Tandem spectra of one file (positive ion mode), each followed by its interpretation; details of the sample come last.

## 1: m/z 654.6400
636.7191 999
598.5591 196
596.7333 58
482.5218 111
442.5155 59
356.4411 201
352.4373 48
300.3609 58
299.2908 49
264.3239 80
Ion formula probably C41H84NO4+. A better scan would help confirm this. Much of the strong signal is not assigned to this ion. tR 63.1 min.

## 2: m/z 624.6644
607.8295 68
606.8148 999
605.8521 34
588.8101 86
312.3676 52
Ion formula probably C41H86NO2+. A better scan would help confirm this. tR 63.2 min.

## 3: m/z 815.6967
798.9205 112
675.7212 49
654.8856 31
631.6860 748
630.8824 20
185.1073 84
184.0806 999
Ion formula probably C47H96N2O6P+. tR 63.2 min.

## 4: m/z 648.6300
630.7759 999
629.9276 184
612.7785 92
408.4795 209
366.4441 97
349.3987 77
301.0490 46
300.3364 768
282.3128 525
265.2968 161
The ion is C42H82NO3+. A better scan would help confirm this. tR 63.2 min.

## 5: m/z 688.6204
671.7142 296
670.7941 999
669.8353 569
The ion is C42H83NNaO4+. Another ion of the same compound would help confirm this. tR 63.2 min.

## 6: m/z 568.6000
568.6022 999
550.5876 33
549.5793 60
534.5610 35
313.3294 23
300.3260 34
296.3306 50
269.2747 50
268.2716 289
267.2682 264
Reads as inorganic or metal-containing ion. A better scan would help confirm this. tR 63.2 min.

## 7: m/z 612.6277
612.6272 999 C39H82NO3+ (precursor)
578.6226 130
426.4304 232 C27H56NO2+
398.3991 964 C25H52NO2+
370.3674 885 C23H48NO2+
352.3929 207 C24H50N+
342.3361 483 C21H44NO2+
324.3620 215 C22H46N+
296.3308 146 C20H42N+
264.2684 108 C18H34N+
Ion formula probably C39H82NO3+. tR 63.2 min.

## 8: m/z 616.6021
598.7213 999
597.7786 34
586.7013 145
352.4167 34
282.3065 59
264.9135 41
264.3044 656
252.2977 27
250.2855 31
The ion is C41H78NO2+. A better scan would help confirm this. Much of the strong signal is not assigned to this ion. tR 63.3 min.

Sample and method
Species: Homo sapiens
MS platform: LTQ Orbitrap Velos
This injection: material: primary human airway epithelial cells; method: lipidomics LC-MS/MS positive mode, HSS T3 column, LTQ Orbitrap Velos; time: 36 h; treatment: mock infection
Dataset: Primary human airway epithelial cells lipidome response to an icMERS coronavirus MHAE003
